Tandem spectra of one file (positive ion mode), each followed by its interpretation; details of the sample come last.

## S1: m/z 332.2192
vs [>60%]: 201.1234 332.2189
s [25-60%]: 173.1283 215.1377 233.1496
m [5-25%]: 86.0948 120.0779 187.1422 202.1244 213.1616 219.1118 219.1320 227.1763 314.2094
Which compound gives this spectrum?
Likely formula C15H29N3O5 ([M+H]+, ion C15H30N3O5+). A better scan would help confirm this. Estimated probability 0.89. Retention time: 2.4 min.
Peaks: 173.1283 C8H17N2O2+; 201.1234 C9H17N2O3+; 215.1377 C10H19N2O3+; 219.1118 C12H15N2O2+; 233.1496 C10H21N2O4+ loss of C5H9NO; 332.2189 C15H30N3O5+ (precursor)

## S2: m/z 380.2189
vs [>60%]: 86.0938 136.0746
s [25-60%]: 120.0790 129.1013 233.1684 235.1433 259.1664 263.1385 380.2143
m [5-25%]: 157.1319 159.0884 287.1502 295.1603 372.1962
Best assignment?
Tentative composition C19H30N3O5+. Retention time: 2.4 min.

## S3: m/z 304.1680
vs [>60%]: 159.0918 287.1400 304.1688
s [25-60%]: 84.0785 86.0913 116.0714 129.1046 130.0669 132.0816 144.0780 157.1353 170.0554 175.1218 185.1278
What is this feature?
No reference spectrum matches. No confident formula. Precursor loses NH3 to 287.1400. Retention time: 2.4 min.

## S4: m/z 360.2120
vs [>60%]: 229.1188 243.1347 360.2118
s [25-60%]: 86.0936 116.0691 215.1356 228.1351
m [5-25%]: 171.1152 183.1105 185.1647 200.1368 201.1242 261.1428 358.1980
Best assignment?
Likely formula C16H29N3O6 ([M+H]+, ion C16H30N3O6+). Estimated probability 0.89. Retention time: 2.4 min.
Peaks: 185.1647 C10H21N2O+; 229.1188 C10H17N2O4+; 243.1347 C14H17N3O+•; 261.1428 C11H21N2O5+ loss of C5H9NO; 360.2118 C16H30N3O6+ (precursor)

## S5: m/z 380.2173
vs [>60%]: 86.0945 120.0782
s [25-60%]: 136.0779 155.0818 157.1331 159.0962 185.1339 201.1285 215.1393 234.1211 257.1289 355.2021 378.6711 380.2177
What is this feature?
Tentative composition C19H30N3O5+. A better scan would help confirm this. Retention time: 2.4 min.

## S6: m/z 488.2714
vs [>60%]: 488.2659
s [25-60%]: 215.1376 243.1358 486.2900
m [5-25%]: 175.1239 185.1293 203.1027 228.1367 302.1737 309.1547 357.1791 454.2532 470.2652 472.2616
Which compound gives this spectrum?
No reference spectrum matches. No confident formula. Retention time: 2.4 min.

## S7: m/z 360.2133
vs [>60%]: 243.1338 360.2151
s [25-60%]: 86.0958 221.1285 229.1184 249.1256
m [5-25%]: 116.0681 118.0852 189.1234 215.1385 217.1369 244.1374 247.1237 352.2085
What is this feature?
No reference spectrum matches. No confident formula. Small ions: 118.0852 C5H12NO2+, 86.0958 C5H12N+. Commonly read as 86.0958 (leucine or isoleucine immonium), though other structures fit. Retention time: 2.4 min.

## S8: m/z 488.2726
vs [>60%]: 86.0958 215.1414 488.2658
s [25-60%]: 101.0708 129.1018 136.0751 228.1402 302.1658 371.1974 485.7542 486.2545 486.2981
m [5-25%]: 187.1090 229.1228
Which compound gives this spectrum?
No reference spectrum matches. No confident formula. Small ions: 101.0708 C4H9N2O+, 86.0958 C5H12N+. Commonly read as 86.0958 (leucine or isoleucine immonium), though other structures fit. Retention time: 2.5 min.

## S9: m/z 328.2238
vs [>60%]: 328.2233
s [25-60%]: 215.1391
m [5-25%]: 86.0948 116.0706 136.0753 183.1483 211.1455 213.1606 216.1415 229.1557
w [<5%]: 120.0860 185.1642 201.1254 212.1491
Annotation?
Likely formula C16H29N3O4 ([M+H]+, ion C16H30N3O4+). A better scan would help confirm this. Estimated probability 0.93. Retention time: 2.5 min.
Peaks: 116.0706 C5H10NO2+; 136.0753 C8H10NO+; 183.1483 C10H19N2O+; 185.1642 C10H21N2O+; 215.1391 C10H19N2O3+; 229.1557 C14H19N3+•; 328.2233 C16H30N3O4+ (precursor)

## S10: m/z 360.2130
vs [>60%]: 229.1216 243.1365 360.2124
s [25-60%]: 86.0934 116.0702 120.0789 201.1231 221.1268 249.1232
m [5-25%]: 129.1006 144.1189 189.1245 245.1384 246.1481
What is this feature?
Tentative composition C16H30N3O6+. Estimated probability 0.61. Retention time: 2.5 min.
Candidates for C16H29N3O6 [M+H]+, with the chance of each: Ile-Glu-Val, CCC(C)C(N)C(=O)NC(CCC(=O)O)C(=O)NC(C(=O)O)C(C)C (14%); Leu-Asp-Leu, CC(C)CC(N)C(=O)NC(CC(=O)O)C(=O)NC(CC(C)C)C(=O)O (8%); Leu-Glu-Val, CC(C)CC(N)C(=O)NC(CCC(=O)O)C(=O)NC(C(=O)O)C(C)C (5%); none of these (73%)
Peaks: 116.0702 C5H10NO2+; 189.1245 C11H15N3+•; 201.1231 C9H17N2O3+; 229.1216 C15H17O2+; 243.1365 C14H17N3O+•; 246.1481 C15H20NO2+; 249.1232 C13H17N2O3+; 360.2124 C16H30N3O6+ (precursor)

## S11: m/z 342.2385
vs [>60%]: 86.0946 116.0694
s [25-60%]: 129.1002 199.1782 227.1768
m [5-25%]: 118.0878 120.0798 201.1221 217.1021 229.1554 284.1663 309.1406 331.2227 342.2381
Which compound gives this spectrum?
Likely formula C17H31N3O4 ([M+H]+, ion C17H32N3O4+). Retention time: 2.5 min.

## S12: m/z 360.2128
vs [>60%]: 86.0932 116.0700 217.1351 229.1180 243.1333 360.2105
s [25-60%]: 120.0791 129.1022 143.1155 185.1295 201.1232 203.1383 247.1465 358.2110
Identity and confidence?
Tentative composition C16H30N3O6+. Retention time: 2.5 min.

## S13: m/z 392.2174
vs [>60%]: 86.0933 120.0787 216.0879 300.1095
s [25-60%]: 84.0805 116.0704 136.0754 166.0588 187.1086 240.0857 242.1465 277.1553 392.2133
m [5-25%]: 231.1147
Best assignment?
Tentative composition C20H30N3O5+. A better scan would help confirm this. Retention time: 2.5 min.

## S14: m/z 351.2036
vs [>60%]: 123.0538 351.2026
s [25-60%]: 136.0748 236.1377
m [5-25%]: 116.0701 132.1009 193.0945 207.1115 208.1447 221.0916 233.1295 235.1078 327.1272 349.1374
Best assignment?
Tentative composition C17H27N4O4+. Estimated probability 0.54. Retention time: 2.5 min.
Peaks: 116.0701 C5H10NO2+; 132.1009 C6H14NO2+; 136.0748 C8H10NO+; 207.1115 C11H15N2O2+; 208.1447 C11H18N3O+; 221.0916 C11H13N2O3+; 235.1078 C12H15N2O3+; 236.1377 C12H18N3O2+; 351.2026 C17H27N4O4+ (precursor)

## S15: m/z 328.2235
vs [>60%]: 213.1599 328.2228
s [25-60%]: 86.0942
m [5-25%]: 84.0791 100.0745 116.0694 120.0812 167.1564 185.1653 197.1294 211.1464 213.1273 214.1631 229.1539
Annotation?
Likely formula C16H29N3O4 ([M+H]+, ion C16H30N3O4+). A better scan would help confirm this. Estimated probability 0.93. Retention time: 2.5 min.
Peaks: 100.0745 C5H10NO+; 116.0694 C5H10NO2+; 120.0812 C8H10N+; 213.1273 C15H17O+; 213.1599 C11H21N2O2+; 229.1539 C11H21N2O3+ loss of C5H9NO; 328.2228 C16H30N3O4+ (precursor)

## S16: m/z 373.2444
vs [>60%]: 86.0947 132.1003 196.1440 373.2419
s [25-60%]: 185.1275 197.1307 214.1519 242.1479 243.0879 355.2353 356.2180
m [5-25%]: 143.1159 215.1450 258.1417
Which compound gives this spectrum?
Tentative composition C17H33N4O5+. Retention time: 2.5 min.

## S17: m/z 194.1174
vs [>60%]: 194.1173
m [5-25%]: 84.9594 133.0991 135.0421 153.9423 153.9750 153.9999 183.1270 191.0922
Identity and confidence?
Ion formula C11H16NO2+; adduct and structure open. A better scan would help confirm this. Retention time: 2.5 min.

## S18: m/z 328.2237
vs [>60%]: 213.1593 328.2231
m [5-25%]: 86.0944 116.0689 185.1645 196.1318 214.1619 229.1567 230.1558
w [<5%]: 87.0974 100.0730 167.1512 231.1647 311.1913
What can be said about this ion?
Likely formula C16H29N3O4 ([M+H]+, ion C16H30N3O4+). A better scan would help confirm this. Estimated probability 0.93. Retention time: 2.5 min.
Peaks: 185.1645 C10H21N2O+; 196.1318 C11H18NO2+; 213.1593 C11H21N2O2+; 229.1567 C14H19N3+•; 328.2231 C16H30N3O4+ (precursor)

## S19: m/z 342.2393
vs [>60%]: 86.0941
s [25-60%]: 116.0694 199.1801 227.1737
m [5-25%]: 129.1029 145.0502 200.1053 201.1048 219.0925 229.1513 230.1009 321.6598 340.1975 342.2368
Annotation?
Tentative composition C17H32N3O4+. Retention time: 2.5 min.

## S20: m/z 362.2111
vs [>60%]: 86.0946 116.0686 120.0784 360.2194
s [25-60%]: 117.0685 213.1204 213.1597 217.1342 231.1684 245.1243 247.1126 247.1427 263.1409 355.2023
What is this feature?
Tentative composition C16H32N3O4S+. The call may need more than this one scan. Retention time: 2.5 min.

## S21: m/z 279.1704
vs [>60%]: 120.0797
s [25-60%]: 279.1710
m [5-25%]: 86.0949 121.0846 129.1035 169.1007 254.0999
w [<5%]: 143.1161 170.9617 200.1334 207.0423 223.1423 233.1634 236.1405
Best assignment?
Tentatively Phenylalanylisoleucine, CCC(C)C(NC(=O)C(N)Cc1ccccc1)C(=O)O or a related isomer (C15H22N2O3, [M+H]+). Estimated probability 0.58. Retention time: 2.6 min.
Candidates for C15H22N2O3 [M+H]+, with the chance of each: H-Phe-Leu-OH, CC(C)CC(NC(=O)C(N)Cc1ccccc1)C(=O)O (14%); Phenylalanylisoleucine, CCC(C)C(NC(=O)C(N)Cc1ccccc1)C(=O)O (5%); none of these (81%)
Peaks: 120.0797 C8H10N+; 169.1007 C13H13+; 223.1423 C12H19N2O2+ loss of C3H4O; 233.1634 C14H21N2O+ loss of CH2O2; 279.1710 C15H23N2O3+ (precursor)

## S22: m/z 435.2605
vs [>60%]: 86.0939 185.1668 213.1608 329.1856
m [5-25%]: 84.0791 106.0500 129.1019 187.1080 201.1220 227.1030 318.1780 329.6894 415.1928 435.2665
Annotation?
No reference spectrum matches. No confident formula. Small ions: 129.1019 C6H13N2O+, 106.0500 C3H8NO3+. Retention time: 2.6 min.

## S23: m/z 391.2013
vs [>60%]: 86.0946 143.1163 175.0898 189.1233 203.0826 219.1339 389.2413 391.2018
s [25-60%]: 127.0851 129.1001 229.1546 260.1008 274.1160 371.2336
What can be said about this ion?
Tentative composition C16H31N4O5S+. Retention time: 2.6 min.

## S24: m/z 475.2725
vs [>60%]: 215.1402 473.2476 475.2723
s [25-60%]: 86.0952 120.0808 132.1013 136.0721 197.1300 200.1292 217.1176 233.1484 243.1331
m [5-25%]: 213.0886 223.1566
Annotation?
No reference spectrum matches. No confident formula. Small ions: 120.0808 C8H10N+. Commonly read as 120.0808 (phenylalanine immonium), though other structures fit. Retention time: 2.6 min.

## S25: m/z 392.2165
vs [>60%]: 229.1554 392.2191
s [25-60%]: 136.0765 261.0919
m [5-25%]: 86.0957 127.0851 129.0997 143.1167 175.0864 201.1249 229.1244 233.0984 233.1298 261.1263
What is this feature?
Likely formula C20H29N3O5 ([M+H]+, ion C20H30N3O5+). Retention time: 2.6 min.

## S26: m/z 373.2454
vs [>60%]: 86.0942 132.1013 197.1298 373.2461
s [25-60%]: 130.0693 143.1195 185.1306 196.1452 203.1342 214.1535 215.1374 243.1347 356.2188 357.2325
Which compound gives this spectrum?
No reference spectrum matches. No confident formula. Precursor loses NH3 to 356.2188. Retention time: 2.6 min.

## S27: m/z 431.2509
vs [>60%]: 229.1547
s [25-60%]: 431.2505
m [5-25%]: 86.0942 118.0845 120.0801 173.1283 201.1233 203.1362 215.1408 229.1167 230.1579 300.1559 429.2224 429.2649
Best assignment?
Tentative composition C19H35N4O7+. A better scan would help confirm this. Estimated probability 0.76. Retention time: 2.6 min.
Peaks: 120.0801 C8H10N+; 173.1283 C8H17N2O2+; 201.1233 C9H17N2O3+; 215.1408 C13H17N3+•; 229.1167 C10H17N2O4+; 229.1547 C11H21N2O3+; 431.2505 C19H35N4O7+ (precursor)

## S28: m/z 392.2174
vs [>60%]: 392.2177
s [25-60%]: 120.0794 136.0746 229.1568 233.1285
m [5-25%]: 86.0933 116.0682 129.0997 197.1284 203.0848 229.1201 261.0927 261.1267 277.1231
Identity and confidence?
Ion formula C20H30N3O5+; adduct and structure open. A better scan would help confirm this. Retention time: 2.6 min.

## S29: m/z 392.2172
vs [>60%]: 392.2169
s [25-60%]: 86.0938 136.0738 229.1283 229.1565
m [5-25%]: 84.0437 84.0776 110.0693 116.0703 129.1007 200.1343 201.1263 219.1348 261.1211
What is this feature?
Ion formula C20H30N3O5+; adduct and structure open. A better scan would help confirm this. Retention time: 2.6 min.

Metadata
Source: Mus musculus
MS platform: maXis
Preparation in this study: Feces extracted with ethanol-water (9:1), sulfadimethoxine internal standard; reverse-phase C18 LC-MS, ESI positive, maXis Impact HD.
Time: 6 months
Treatment: high-fat diet
Method: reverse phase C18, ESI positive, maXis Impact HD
Material: feces
Strain: C57Bl/6
Extract: ethanol-water (9:1)
Health: NASH, obesity, no IgA
Antibiotics: none
Genotype: Iga knockout
Project: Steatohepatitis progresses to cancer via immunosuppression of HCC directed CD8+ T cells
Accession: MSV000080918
